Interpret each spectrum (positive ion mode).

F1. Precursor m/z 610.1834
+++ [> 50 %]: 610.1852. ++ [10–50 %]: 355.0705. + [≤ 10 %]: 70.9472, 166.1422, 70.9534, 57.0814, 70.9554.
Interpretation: Reads as siloxane background ion. This scan alone may not settle the call. It comes off at 18.5 min.

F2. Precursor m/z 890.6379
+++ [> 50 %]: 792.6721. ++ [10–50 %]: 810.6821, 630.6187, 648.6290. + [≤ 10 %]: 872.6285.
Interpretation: A weak lead: SHexCer 42:2;O2, C48H91NO11S, [M+H]+. It comes off at 18.5 min.
Fragment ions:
630.6187 = C42H80NO2+
648.6290 = C42H82NO3+
792.6721 = C48H90NO7+ (H2O4S lost)
810.6821 = C48H92NO8+ (SO3 lost)
872.6285 = C48H90NO10S+ (H2O lost)

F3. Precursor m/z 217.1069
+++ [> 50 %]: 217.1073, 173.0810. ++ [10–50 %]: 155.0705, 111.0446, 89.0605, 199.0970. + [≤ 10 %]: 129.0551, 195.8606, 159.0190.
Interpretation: Tentatively Lactone G (AA-DEG), O=C1CCCCC(=O)OCCOCCO1 or a related isomer (C10H16O5, [M+H]+). It comes off at 18.5 min.
Possible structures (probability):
Lactone G (AA-DEG), O=C1CCCCC(=O)OCCOCCO1 as [M+H]+ (0.32)
bis(2-hydroxyethyl) hexanedioate, O=C(CCCCC(=O)OCCO)OCCO as [M+H-H2O]+ (0.07)
6-[2-(2-hydroxyethoxy)ethoxy]-6-oxohexanoic acid, O=C(O)CCCCC(=O)OCCOCCO as [M+H-H2O]+ (0.06)
other (0.55)
Fragment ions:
89.0605 = C4H9O2+ (C6H8O3 lost)
111.0446 = C6H7O2+ (C4H10O3 lost)
129.0551 = C6H9O3+ (C4H8O2 lost)
155.0705 = C8H11O3+ (C2H6O2 lost)
173.0810 = C8H13O4+ (C2H4O lost)
199.0970 = C10H15O4+ (H2O lost)
217.1073 = precursor

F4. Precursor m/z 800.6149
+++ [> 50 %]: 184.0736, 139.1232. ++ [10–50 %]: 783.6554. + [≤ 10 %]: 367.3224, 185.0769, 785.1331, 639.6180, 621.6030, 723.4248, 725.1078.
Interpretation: Tentative composition C45H87NO8P+. Much of the strong signal is not assigned to this ion. It comes off at 18.5 min.

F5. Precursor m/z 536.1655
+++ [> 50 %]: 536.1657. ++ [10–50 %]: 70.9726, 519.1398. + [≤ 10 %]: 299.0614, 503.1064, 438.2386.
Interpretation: Reads as siloxane background ion. This scan alone may not settle the call. It comes off at 18.7 min.

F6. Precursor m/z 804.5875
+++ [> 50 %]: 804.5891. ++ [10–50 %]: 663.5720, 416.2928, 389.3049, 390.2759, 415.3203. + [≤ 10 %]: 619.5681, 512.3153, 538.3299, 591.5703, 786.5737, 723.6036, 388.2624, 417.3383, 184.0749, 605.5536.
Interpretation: A weak lead: PE O-42:7, C47H82NO7P, [M+H]+. It comes off at 18.9 min.
Fragment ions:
389.3049 = C25H41O3+
390.2759 = C20H41NO4P+
415.3203 = C27H43O3+
512.3153 = C27H47NO6P+
538.3299 = C29H49NO6P+
591.5703 = C39H75O3+
619.5681 = C40H75O4+ (C7H8NO3P lost)
663.5720 = C45H75O3+ (C2H8NO4P lost)
786.5737 = C47H81NO6P+ (H2O lost)
804.5891 = precursor

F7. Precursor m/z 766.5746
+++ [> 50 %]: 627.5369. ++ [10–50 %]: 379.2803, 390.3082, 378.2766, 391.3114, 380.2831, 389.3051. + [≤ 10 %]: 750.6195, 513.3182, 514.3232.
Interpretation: Tentative composition C44H81NO7P+. It comes off at 19.0 min.
Fragment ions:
389.3051 = C25H41O3+
627.5369 = C41H71O4+ (C3H10NO3P lost)

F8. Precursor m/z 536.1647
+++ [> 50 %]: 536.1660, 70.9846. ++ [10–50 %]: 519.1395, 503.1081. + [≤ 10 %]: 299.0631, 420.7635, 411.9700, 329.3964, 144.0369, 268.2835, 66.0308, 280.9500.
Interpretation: Reads as siloxane background ion. This scan alone may not settle the call. It comes off at 19.1 min.

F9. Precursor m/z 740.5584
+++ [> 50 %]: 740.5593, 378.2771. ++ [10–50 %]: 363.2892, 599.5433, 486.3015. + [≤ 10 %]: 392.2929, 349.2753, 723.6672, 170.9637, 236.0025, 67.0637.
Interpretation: Tentative composition C42H79NO7P+. It comes off at 19.1 min.
Fragment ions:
349.2753 = C22H37O3+
363.2892 = C23H39O3+
486.3015 = C25H45NO6P+
599.5433 = C40H71O3+ (C2H8NO4P lost)
740.5593 = precursor

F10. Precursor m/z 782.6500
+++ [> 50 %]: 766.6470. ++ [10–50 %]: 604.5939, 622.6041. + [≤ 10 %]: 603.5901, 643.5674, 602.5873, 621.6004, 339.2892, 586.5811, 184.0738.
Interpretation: Composition C46H88NO8+; not identified further. Much of the strong signal is not assigned to this ion. It comes off at 19.1 min.

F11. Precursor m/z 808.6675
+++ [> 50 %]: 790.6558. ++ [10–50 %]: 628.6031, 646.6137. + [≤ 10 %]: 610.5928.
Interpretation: Likely formula C48H89NO8 ([M+H]+, ion C48H90NO8+). Class: Sphingolipids. It comes off at 19.2 min.
Fragment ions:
628.6031 = C42H78NO2+ (C6H12O6 lost)
646.6137 = C42H80NO3+ (C6H10O5 lost)
790.6558 = C48H88NO7+ (H2O lost)

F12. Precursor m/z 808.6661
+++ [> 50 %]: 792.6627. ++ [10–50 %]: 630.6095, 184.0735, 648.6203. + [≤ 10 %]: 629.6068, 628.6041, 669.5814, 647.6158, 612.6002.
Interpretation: Composition C48H90NO8+; not identified further. This scan alone may not settle the call. Much of the strong signal is not assigned to this ion. It comes off at 19.2 min.

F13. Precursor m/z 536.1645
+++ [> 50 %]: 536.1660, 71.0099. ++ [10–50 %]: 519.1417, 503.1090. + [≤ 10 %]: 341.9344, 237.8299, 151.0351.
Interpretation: Reads as siloxane background ion. This scan alone may not settle the call. It comes off at 19.2 min.

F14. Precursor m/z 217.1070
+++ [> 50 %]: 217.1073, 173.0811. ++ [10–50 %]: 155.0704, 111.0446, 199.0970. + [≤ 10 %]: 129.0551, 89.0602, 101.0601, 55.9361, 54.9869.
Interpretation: [M+H]+ of C10H16O5; best candidate, uncertain: Lactone G (AA-DEG), O=C1CCCCC(=O)OCCOCCO1. This scan alone may not settle the call. It comes off at 19.3 min.
Possible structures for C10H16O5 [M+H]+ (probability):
Lactone G (AA-DEG), O=C1CCCCC(=O)OCCOCCO1 (0.58)
other (0.42)
Fragment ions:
89.0602 = C4H9O2+ (C6H8O3 lost)
101.0601 = C5H9O2+ (C5H8O3 lost)
111.0446 = C6H7O2+ (C4H10O3 lost)
129.0551 = C6H9O3+ (C4H8O2 lost)
155.0704 = C8H11O3+ (C2H6O2 lost)
173.0811 = C8H13O4+ (C2H4O lost)
199.0970 = C10H15O4+ (H2O lost)
217.1073 = precursor

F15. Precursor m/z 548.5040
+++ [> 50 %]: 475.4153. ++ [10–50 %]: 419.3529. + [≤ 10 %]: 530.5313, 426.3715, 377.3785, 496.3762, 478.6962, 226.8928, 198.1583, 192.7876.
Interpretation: [M+NH4]+ of C35H62O3; probably Irganox 1076, CCCCCCCCCCCCCCCCCCOC(=O)CCc1cc(C(C)(C)C)c(O)c(C(C)(C)C)c1 or a near isomer. This scan alone may not settle the call. It comes off at 19.4 min.
Possible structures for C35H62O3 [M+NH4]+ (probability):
Irganox 1076, CCCCCCCCCCCCCCCCCCOC(=O)CCc1cc(C(C)(C)C)c(O)c(C(C)(C)C)c1 (0.25)
other (0.75)
Fragment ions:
377.3785 = C26H49O+ (C9H17NO2 lost)
419.3529 = C27H47O3+ (C8H19N lost)
475.4153 = C31H55O3+ (C4H11N lost)

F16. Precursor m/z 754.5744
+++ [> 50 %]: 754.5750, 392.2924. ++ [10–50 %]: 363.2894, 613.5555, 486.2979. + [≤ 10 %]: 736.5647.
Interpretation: A weak lead: PE O-38:4, C43H80NO7P, [M+H]+. It comes off at 19.4 min.
Fragment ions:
363.2894 = C23H39O3+
486.2979 = C25H45NO6P+
613.5555 = C41H73O3+ (C2H8NO4P lost)
754.5750 = precursor

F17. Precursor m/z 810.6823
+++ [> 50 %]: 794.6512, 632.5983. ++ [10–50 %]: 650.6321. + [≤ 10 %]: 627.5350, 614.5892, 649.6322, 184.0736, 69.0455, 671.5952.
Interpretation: Likely formula C48H91NO8 ([M+H]+, ion C48H92NO8+). Class: Sphingolipids. This scan alone may not settle the call. It comes off at 19.6 min.
Fragment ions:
614.5892 = C41H76NO2+ (C7H16O6 lost)
632.5983 = C41H78NO3+ (C7H14O5 lost)
649.6322 = C46H81O+ (C2H11NO7 lost)
794.6512 = C47H88NO8+ (CH4 lost)

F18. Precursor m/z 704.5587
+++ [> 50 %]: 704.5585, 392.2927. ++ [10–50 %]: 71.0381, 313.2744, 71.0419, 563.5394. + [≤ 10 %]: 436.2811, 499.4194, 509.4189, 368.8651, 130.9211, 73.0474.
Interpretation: A weak lead: PE O-34:1, C39H78NO7P, [M+H]+. It comes off at 19.6 min.
Fragment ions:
313.2744 = C19H37O3+
392.2927 = C20H43NO4P+
436.2811 = C21H43NO6P+
563.5394 = C37H71O3+ (C2H8NO4P lost)
704.5585 = precursor

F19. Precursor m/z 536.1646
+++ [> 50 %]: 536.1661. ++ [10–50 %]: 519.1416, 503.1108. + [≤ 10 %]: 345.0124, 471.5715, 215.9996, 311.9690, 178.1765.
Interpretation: Reads as siloxane background ion. This scan alone may not settle the call. It comes off at 19.8 min.

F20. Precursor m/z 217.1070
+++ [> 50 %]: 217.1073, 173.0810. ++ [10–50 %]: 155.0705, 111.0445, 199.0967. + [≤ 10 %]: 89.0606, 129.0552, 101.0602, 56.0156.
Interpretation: Tentatively Lactone G (AA-DEG), O=C1CCCCC(=O)OCCOCCO1 or a related isomer (C10H16O5, [M+H]+). It comes off at 19.8 min.
Possible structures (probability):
Lactone G (AA-DEG), O=C1CCCCC(=O)OCCOCCO1 as [M+H]+ (0.32)
bis(2-hydroxyethyl) hexanedioate, O=C(CCCCC(=O)OCCO)OCCO as [M+H-H2O]+ (0.07)
6-[2-(2-hydroxyethoxy)ethoxy]-6-oxohexanoic acid, O=C(O)CCCCC(=O)OCCOCCO as [M+H-H2O]+ (0.06)
other (0.55)
Fragment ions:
89.0606 = C4H9O2+ (C6H8O3 lost)
101.0602 = C5H9O2+ (C5H8O3 lost)
111.0445 = C6H7O2+ (C4H10O3 lost)
129.0552 = C6H9O3+ (C4H8O2 lost)
155.0705 = C8H11O3+ (C2H6O2 lost)
173.0810 = C8H13O4+ (C2H4O lost)
199.0967 = C10H15O4+ (H2O lost)
217.1073 = precursor

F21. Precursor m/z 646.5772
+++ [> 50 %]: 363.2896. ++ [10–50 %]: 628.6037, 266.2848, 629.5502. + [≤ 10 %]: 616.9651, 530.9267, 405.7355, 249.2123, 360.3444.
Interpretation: Tentative composition C41H76NO4+. It comes off at 19.9 min.
Fragment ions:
266.2848 = C18H36N+
363.2896 = C23H39O3+
629.5502 = C41H73O4+ (NH3 lost)

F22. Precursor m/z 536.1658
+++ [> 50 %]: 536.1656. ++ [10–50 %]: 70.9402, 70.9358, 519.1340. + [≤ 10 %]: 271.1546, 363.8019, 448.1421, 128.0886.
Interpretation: Reads as siloxane background ion. This scan alone may not settle the call. It comes off at 20.0 min.

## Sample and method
Organism: Mus musculus
Mass spectrometer: Q Exactive
Preparation in this study: Mouse whole brain chloroform lipid extract diluted 3x; reverse phase LC, Q Exactive, positive electrospray, MS/MS with inclusion list at several collision energies.
Material: whole brain
Genotype: wild type
Extract: chloroform lipid extract, 3x diluted
Dataset: MetaboLights MTBLS378 - GNPS FDR-controlled metabolite annotation for high-resolution imaging mass spectrometry imaging MS (LC-MS assay)
Tags: GNPS Metabolomics MetaboLights
Accession: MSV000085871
